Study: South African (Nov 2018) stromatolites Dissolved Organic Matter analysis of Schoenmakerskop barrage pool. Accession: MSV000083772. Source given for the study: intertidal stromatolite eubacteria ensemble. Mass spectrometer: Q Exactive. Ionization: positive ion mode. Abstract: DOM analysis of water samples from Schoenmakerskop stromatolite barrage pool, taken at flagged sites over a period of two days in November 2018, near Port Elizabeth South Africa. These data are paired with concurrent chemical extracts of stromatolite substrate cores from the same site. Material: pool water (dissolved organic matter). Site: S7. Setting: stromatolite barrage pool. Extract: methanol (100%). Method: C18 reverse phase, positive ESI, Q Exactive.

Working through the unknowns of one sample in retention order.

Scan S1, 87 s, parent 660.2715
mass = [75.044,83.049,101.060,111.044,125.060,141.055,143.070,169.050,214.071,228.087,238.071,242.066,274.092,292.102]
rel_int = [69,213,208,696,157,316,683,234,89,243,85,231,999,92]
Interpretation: By mass alone: 169.050 C8H9O4+, 143.070 C7H11O3+, 141.055 C7H9O3+, 125.060 C7H9O2+, 111.044 C6H7O2+, 101.060 C5H9O2+, 83.049 C5H7O+, 75.044 C3H7O2+. No formula scored well. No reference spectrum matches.

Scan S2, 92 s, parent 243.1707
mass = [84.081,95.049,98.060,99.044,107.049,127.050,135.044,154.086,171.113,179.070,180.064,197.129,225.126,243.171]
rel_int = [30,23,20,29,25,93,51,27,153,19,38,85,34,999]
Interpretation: Ion formula probably C12H23N2O3+.
Peaks: 84.081 = C5H10N+; 95.049 = C6H7O+; 98.060 = C5H8NO+; 99.044 = C5H7O2+; 107.049 = C7H7O+; 127.050 = C5H7N2O2+; 154.086 = C8H12NO2+; 171.113 = C8H15N2O2+; 197.129 = C10H17N2O2+; 243.171 = C12H23N2O3+ precursor

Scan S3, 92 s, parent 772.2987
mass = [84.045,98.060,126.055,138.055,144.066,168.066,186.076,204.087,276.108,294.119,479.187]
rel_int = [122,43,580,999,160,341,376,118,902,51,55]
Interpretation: C30H50N3O20+; most likely C30H49N3O20 as [M+H]+. No structure assigned.
Peaks: 84.045 = C4H6NO+; 98.060 = C5H8NO+; 126.055 = C6H8NO2+; 138.055 = C7H8NO2+; 144.066 = C6H10NO3+; 168.066 = C8H10NO3+; 186.076 = C8H12NO4+; 204.087 = C8H14NO5+; 276.108 = C11H18NO7+; 294.119 = C11H20NO8+; 479.187 = C19H31N2O12+
Chance of each structure for C30H49N3O20 [M+H]+: CC(=O)NC1C(OC2C(CO)OC(O)C(NC(C)=O)C2OC(C)C(=O)O)OC(CO)C(OC2OC(CO)C(O)C(OC(C)C(=O)O)C2NC(C)=O)C1O 47%; CC(=O)NC1C(OC2C(CO)OC(OC3C(CO)OC(O)C(NC(C)=O)C3OC(C)C(=O)O)C(NC(C)=O)C2OC(C)C(=O)O)OC(CO)C(O)C1O (in silico) 4%; none of these 49%

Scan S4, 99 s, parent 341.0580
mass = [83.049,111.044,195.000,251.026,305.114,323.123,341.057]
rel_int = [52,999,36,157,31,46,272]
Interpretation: By mass alone: 111.044 C6H7O2+, 83.049 C5H7O+. No formula scored well. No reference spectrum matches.

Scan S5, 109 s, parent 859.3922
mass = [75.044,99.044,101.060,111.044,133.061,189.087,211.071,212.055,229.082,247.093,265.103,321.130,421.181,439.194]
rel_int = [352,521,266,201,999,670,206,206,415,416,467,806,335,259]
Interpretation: By mass alone: 111.044 C6H7O2+, 101.060 C5H9O2+, 99.044 C5H7O2+, 75.044 C3H7O2+. No formula scored well. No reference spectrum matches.

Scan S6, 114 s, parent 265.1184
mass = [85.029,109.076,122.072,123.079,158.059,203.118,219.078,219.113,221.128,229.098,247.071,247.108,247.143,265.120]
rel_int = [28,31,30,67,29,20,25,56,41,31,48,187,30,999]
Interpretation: Precursor loses H2O to 247.108, 2 H2O to 229.098, CO2 to 221.128, CH2O2 to 219.113. By mass alone: 122.072 C6H8N3+, 109.076 C6H9N2+, 85.029 C4H5O2+. No formula scored well. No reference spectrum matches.

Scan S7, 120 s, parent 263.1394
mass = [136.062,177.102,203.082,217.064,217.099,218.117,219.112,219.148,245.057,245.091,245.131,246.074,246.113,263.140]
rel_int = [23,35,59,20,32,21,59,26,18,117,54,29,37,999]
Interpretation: Ion formula probably C14H19N2O3+.
Peaks: 177.102 = C10H13N2O+; 203.082 = C11H11N2O2+; 218.117 = C13H16NO2+; 219.112 = C12H15N2O2+; 246.113 = C14H16NO3+; 263.140 = C14H19N2O3+ precursor

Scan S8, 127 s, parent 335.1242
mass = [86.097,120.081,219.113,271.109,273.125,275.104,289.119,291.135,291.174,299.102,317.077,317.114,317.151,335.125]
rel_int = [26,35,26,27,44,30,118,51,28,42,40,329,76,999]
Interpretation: Ion formula probably C16H19N2O6+. This ion alone may not settle the call.
Peaks: 86.097 = C5H12N+; 120.081 = C8H10N+; 219.113 = C12H15N2O2+; 289.119 = C15H17N2O4+; 299.102 = C16H15N2O4+; 317.114 = C16H17N2O5+; 335.125 = C16H19N2O6+ precursor

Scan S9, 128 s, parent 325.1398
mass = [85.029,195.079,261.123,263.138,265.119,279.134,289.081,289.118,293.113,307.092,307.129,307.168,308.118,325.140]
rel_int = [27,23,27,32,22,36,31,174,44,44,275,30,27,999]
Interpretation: C15H21N2O6+; most likely C15H20N2O6 as [M+H]+. No structure assigned. A better scan would help confirm this.
Peaks: 85.029 = C4H5O2+; 261.123 = C14H17N2O3+; 263.138 = C14H19N2O3+; 279.134 = C14H19N2O4+; 289.118 = C15H17N2O4+; 293.113 = C14H17N2O5+; 307.129 = C15H19N2O5+; 325.140 = C15H21N2O6+ precursor

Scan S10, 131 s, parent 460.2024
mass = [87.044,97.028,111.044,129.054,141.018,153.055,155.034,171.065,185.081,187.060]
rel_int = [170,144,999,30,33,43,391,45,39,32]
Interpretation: Ion formula probably C17H34NO13+.
Peaks: 87.044 = C4H7O2+; 97.028 = C5H5O2+; 111.044 = C6H7O2+; 153.055 = C8H9O3+; 155.034 = C7H7O4+; 171.065 = C8H11O4+

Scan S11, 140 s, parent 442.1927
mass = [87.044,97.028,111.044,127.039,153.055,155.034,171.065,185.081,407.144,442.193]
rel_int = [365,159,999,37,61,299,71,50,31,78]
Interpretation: By mass alone: 171.065 C8H11O4+, 155.034 C7H7O4+, 153.055 C8H9O3+, 111.044 C6H7O2+, 97.028 C5H5O2+, 87.044 C4H7O2+. Formula candidates: C17H32NO12+, score 0.49. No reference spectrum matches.

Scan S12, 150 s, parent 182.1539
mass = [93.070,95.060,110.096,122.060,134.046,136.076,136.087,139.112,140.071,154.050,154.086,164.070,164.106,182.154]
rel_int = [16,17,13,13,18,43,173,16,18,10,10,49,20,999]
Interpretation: Ion formula probably C11H20NO+.

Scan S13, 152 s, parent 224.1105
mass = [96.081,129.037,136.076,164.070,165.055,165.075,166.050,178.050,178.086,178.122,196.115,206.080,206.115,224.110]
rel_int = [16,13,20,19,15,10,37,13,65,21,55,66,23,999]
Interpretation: Precursor loses CO to 196.115. By mass alone: 136.076 C8H10NO+, 96.081 C6H10N+. Commonly read as 136.076 (tyrosine immonium), though other structures fit. No formula scored well. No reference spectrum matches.

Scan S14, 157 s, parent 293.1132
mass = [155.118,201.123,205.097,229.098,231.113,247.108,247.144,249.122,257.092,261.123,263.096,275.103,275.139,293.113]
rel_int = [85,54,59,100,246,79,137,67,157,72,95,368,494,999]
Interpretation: Ion formula probably C14H17N2O5+. This ion alone may not settle the call.
Peaks: 205.097 = C11H13N2O2+; 229.098 = C13H13N2O2+; 231.113 = C13H15N2O2+; 247.108 = C13H15N2O3+; 249.122 = C13H17N2O3+; 257.092 = C14H13N2O3+; 275.103 = C14H15N2O4+; 293.113 = C14H17N2O5+ precursor

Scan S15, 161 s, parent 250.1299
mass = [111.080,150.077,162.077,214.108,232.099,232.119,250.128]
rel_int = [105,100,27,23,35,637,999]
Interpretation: Precursor loses H2O to 232.119. Formula candidates: C11H16N5O2+, score 0.95. Top candidate: [M+H]+ of C11H15N5O2. Under C11H16N5O2+: main product ions: 232.119 C11H14N5O+, 162.077 C7H8N5+, 150.077 C6H8N5+, 111.080 C7H11O+. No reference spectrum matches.

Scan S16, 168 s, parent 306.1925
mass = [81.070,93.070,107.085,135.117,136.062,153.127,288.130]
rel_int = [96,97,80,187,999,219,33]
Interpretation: Ion formula probably C14H28NO6+. The call may need more than this one scan.

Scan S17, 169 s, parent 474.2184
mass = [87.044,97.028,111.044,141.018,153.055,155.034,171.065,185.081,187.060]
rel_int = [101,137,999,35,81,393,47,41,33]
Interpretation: C18H36NO13+; most likely C18H32O13 as [M+NH4]+. No structure assigned.
Peaks: 87.044 = C4H7O2+; 97.028 = C5H5O2+; 111.044 = C6H7O2+; 153.055 = C8H9O3+; 155.034 = C7H7O4+; 171.065 = C8H11O4+; 185.081 = C9H13O4+

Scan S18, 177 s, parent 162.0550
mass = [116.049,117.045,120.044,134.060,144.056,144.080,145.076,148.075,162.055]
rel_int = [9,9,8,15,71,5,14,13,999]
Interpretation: C9H8NO2+; most likely C9H7NO2 as [M+H]+. No structure assigned.

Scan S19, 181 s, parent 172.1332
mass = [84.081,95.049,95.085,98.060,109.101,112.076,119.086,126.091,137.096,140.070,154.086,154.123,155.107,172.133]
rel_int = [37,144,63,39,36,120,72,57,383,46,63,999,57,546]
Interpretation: [M+H]+ of C9H17NO2, probably gabapentin, NCC1(CC(=O)O)CCCCC1.
Peaks: 95.049 = C6H7O+; 95.085 = C7H11+; 112.076 = C6H10NO+; 119.086 = C9H11+; 126.091 = C7H12NO+; 137.096 = C9H13O+; 154.123 = C9H16NO+; 155.107 = C9H15O2+; 172.133 = C9H18NO2+ precursor
Chance of each structure for C9H17NO2 [M+H]+: gabapentin, NCC1(CC(=O)O)CCCCC1 86%; none of these 14%

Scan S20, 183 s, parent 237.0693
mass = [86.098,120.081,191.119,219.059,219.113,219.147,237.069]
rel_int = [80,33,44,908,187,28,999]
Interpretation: Ion formula probably C11H13N2O2S+.
Peaks: 219.059 = C11H11N2OS+; 237.069 = C11H13N2O2S+ precursor

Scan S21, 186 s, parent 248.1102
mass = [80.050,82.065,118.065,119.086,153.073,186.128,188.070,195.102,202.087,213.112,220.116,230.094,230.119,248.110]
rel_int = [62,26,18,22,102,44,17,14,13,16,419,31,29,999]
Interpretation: Precursor loses CO to 220.116. Formula candidates: C14H18NOS+, score 0.62. Top candidate: [M+H]+ of C14H17NOS. Under C14H18NOS+: fragment formulas: 220.116 C13H18NS+, 186.128 C13H16N+, 153.073 C9H13S+, 119.086 C9H11+, 118.065 C8H8N+, 82.065 C5H8N+, 80.050 C5H6N+. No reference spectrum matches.

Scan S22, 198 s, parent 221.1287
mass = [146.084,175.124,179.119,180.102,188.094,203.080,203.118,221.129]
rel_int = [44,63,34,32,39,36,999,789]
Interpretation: C12H17N2O2+; most likely C12H16N2O2 as [M+H]+. No structure assigned.
Peaks: 175.124 = C11H15N2+; 203.118 = C12H15N2O+; 221.129 = C12H17N2O2+ precursor

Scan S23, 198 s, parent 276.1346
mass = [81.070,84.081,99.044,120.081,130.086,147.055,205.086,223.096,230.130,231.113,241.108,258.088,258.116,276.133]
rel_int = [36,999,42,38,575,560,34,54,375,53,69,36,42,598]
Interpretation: C14H18N3O3+; most likely C14H17N3O3 as [M+H]+. No structure assigned.
Peaks: 84.081 = C5H10N+; 99.044 = C5H7O2+; 130.086 = C6H12NO2+; 147.055 = C8H7N2O+; 230.130 = C13H16N3O+; 231.113 = C13H15N2O2+; 276.133 = C14H18N3O3+ precursor

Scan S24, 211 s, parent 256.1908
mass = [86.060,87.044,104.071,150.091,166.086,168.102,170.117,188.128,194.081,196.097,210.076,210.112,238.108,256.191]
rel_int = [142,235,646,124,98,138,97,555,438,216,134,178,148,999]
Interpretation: Ion formula probably C14H26NO3+.
Peaks: 86.060 = C4H8NO+; 87.044 = C4H7O2+; 104.071 = C4H10NO2+; 168.102 = C9H14NO2+; 170.117 = C9H16NO2+; 188.128 = C9H18NO3+; 256.191 = C14H26NO3+ precursor

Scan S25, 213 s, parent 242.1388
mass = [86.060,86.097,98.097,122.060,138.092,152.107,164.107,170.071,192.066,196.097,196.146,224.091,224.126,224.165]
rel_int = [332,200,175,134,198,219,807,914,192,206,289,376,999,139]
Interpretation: C12H20NO4+; most likely C12H19NO4 as [M+H]+. No structure assigned.

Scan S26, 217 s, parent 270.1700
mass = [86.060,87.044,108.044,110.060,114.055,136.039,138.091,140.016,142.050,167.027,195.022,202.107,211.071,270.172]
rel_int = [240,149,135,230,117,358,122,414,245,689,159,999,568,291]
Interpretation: C14H24NO4+; most likely C14H23NO4 as [M+H]+. No structure assigned.
Peaks: 86.060 = C4H8NO+; 87.044 = C4H7O2+; 108.044 = C6H6NO+; 110.060 = C6H8NO+; 114.055 = C5H8NO2+; 136.039 = C7H6NO2+; 138.091 = C8H12NO+; 142.050 = C6H8NO3+; 202.107 = C9H16NO4+; 270.172 = C14H24NO4+ precursor

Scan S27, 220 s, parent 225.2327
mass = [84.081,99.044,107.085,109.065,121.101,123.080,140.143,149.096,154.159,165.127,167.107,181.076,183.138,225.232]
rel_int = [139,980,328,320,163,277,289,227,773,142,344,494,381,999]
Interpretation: The ion is C14H29N2+. A better scan would help confirm this.

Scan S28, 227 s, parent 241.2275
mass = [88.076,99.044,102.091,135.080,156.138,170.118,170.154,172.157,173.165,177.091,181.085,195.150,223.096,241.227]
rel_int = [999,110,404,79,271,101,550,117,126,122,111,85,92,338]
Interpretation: Precursor loses C5H8 to 173.165. Formula candidates: C14H29N2O+, score 0.50. Top candidate: [M+H]+ of C14H28N2O. Under C14H29N2O+: peaks explained: 173.165 C9H21N2O+, 170.154 C10H20NO+, 156.138 C9H18NO+, 102.091 C5H12NO+, 88.076 C4H10NO+. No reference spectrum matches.

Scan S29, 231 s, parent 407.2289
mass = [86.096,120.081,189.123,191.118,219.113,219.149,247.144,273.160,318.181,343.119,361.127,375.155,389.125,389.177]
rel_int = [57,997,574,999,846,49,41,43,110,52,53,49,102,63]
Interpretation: C20H31N4O5+; most likely C20H30N4O5 as [M+H]+. No structure assigned.
Peaks: 86.096 = C5H12N+; 120.081 = C8H10N+; 189.123 = C8H17N2O3+; 191.118 = C11H15N2O+; 219.113 = C12H15N2O2+; 219.149 = C13H19N2O+; 247.144 = C14H19N2O2+; 273.160 = C16H21N2O2+; 318.181 = C17H24N3O3+
Chance of each structure for C20H30N4O5 [M+H]+: CCC(C)C(NC(=O)CNC(=O)C(Cc1ccccc1)NC(=O)C(C)N)C(=O)O (in silico) 10%; CC(C)CC(NC(=O)CNC(=O)C(Cc1ccccc1)NC(=O)C(C)N)C(=O)O (in silico) 3%; none of these 87%
